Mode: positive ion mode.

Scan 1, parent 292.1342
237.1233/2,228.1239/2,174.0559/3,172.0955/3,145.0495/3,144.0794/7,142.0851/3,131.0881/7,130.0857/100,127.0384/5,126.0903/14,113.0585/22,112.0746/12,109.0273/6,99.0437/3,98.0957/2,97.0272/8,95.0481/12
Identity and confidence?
Candidate ion formulas, none certain: C12H22NO7+ (score 0.22, explains 90%). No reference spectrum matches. tR 170 s.

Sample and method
Organism: Photorhabdus or Xenorhabdus
MS platform: impact
Preparation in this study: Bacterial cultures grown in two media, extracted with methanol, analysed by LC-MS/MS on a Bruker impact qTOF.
Material: bacterial culture extract
Extract: methanol
Method: Bruker impact qTOF LC-MS/MS
Dataset: PhotoXeno Thai screen
Accession: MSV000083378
